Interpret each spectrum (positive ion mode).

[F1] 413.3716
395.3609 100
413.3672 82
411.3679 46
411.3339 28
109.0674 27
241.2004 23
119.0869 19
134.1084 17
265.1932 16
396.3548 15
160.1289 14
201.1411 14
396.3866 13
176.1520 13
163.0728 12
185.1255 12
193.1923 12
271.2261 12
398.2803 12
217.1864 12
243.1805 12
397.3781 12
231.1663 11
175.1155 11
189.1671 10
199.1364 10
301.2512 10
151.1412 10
Mass differences fit H2O to 395.3609. tR 530 s.

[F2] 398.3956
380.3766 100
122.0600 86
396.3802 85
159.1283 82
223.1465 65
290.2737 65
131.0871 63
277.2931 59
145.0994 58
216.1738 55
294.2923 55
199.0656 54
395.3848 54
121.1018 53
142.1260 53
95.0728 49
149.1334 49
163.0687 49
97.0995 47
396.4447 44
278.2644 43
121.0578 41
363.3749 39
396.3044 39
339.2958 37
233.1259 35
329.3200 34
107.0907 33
By mass alone: 149.1334 C11H17+, 121.1018 C9H13+, 97.0995 C7H13+. tR 554 s.

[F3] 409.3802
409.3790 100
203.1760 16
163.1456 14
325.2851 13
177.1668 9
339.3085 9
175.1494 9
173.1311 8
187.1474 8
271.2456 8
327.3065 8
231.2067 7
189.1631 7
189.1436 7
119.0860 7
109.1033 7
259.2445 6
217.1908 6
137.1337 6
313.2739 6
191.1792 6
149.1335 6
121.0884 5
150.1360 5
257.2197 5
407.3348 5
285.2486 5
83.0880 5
By mass alone: 149.1335 C11H17+, 137.1337 C10H17+, 119.0860 C9H11+. Ranked ion formulas (unconfirmed): C25H49N2O2+, score 0.16. tR 549 s.

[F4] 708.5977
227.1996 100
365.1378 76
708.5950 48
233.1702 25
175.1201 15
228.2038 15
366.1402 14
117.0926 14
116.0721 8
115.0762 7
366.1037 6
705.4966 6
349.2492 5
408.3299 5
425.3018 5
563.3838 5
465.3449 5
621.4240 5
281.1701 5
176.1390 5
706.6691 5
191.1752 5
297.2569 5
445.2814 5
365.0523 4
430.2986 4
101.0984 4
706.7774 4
By mass alone: 117.0926 C6H13O2+, 116.0721 C5H10NO2+. tR 571 s.

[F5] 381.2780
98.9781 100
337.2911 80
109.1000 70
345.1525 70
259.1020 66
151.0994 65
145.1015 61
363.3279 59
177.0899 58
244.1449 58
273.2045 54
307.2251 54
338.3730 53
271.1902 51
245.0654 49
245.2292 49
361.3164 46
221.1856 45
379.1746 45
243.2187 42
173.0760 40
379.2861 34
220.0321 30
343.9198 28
Tentative composition C24H38NaO2+. This ion alone may not settle the call. tR 445 s.

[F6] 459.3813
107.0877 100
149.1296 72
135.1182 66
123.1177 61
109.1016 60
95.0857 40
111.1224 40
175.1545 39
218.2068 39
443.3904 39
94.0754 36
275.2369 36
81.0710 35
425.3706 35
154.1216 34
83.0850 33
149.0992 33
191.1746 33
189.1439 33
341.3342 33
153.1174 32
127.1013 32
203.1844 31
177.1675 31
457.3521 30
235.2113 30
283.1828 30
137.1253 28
Tentative composition C30H51O3+. Much of the strong signal is not assigned to this ion. tR 522 s.

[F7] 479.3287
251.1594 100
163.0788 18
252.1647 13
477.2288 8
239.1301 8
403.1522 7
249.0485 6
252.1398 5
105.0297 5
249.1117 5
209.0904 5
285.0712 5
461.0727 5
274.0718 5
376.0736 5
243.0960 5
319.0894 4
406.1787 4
Ranked ion formulas (unconfirmed): C27H47N2O3S+, score 0.09. tR 236 s.

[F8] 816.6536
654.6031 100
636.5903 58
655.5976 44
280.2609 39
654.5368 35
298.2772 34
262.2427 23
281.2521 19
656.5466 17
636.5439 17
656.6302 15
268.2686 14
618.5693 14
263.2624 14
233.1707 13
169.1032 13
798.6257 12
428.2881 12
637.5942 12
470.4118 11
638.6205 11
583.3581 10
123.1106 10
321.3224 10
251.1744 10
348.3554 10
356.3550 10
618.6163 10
Likely the lipid HexCer 40:1;O4 (C46H89NO10, [M+H]+). tR 587 s.
Assigned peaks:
- 280.2609: C18H34NO+
- 298.2772: C18H36NO2+
- 356.3550: C22H46NO2+
- 428.2881: C19H42NO9+
- 618.5693: C36H76NO6+ loss of C10H14O4
- 618.6163: C41H80NO2+ loss of C5H10O8
- 636.5439: C35H74NO8+ loss of C11H16O2
- 636.5903: C40H78NO4+ loss of C6H12O6
- 638.6205: C44H80NO+ loss of C2H10O9
- 654.5368: C38H72NO7+ loss of C8H18O3
- 654.6031: C40H80NO5+ loss of C6H10O5
- 655.5976: C44H79O3+ loss of C2H11NO7
- 656.5466: C38H74NO7+ loss of C8H16O3
- 656.6302: C44H82NO2+ loss of C2H8O8

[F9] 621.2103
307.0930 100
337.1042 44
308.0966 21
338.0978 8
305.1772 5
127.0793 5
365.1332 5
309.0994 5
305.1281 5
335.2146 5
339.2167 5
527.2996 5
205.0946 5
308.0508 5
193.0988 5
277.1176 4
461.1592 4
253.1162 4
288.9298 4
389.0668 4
Ranked ion formulas (unconfirmed): C25H37N2O16+, score 0.10. tR 301 s.

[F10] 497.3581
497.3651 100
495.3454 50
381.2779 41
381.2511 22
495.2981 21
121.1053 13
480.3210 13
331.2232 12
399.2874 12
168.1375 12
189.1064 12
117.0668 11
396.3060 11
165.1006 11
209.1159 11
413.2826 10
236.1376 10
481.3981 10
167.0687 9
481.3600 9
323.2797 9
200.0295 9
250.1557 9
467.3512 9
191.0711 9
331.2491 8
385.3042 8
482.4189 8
Mass differences fit CH2O to 467.3512. Ranked ion formulas (unconfirmed): C27H49N2O6+, score 0.17. tR 476 s.

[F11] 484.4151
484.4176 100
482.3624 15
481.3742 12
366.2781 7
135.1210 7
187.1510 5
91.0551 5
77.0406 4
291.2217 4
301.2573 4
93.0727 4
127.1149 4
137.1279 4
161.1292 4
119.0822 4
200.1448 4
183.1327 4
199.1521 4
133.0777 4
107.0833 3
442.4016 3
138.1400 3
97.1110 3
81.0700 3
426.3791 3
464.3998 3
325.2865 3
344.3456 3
Tentative composition C32H54NO2+. This ion alone may not settle the call. tR 524 s.

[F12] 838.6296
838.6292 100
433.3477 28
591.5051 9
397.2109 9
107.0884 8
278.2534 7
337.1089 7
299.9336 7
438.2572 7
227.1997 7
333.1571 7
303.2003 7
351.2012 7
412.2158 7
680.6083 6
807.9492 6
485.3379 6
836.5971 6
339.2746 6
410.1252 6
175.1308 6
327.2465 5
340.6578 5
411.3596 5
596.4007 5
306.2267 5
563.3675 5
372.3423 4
A weak lead: HexCer 40:1;O4, C46H89NO10, [M+Na]+. This ion alone may not settle the call. tR 582 s.
Assigned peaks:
- 227.1997: C14H27O2+
- 306.2267: C15H32NO5+
- 351.2012: C16H31O8+
- 838.6292: C46H89NNaO10+ precursor

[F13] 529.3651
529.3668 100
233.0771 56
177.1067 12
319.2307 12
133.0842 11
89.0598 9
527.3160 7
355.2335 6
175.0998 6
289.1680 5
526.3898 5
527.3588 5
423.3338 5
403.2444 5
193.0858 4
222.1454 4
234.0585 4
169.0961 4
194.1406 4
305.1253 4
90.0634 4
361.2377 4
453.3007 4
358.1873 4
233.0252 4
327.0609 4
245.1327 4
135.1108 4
By mass alone: 89.0598 C4H9O2+. tR 383 s.

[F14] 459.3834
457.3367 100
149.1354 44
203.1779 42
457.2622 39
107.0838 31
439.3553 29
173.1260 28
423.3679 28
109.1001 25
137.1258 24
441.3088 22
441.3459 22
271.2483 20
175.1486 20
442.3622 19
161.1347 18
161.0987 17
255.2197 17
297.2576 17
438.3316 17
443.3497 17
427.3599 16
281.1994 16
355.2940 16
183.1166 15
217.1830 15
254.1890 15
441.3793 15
Tentative composition C30H51O3+. Much of the strong signal is not assigned to this ion. tR 457 s.

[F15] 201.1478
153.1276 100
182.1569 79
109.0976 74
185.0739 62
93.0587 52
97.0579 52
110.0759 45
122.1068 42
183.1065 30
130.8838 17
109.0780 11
Tentative composition C11H21O3+. This ion alone may not settle the call. Much of the strong signal is not assigned to this ion. tR 263 s.

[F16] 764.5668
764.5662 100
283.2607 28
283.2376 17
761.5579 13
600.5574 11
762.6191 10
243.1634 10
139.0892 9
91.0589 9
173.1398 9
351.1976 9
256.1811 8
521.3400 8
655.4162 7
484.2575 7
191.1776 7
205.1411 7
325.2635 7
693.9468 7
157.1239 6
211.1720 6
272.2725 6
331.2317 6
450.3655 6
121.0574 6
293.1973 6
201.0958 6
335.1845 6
A weak lead: HexCer 36:2;O3, C42H79NO9, [M+Na]+. This ion alone may not settle the call. tR 538 s.
Assigned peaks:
- 157.1239: C9H17O2+
- 283.2607: C18H35O2+
- 293.1973: C14H29O6+
- 521.3400: C28H50NaO7+
- 600.5574: C36H74NO5+ loss of C6H5NaO4
- 764.5662: C42H79NNaO9+ precursor

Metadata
Species: Homo sapiens
Instrument: maXis
Clinical group: deceased
Extract: 80% methanol
Treatment: decomposition of donor body outdoors
Material: skin swab
Method: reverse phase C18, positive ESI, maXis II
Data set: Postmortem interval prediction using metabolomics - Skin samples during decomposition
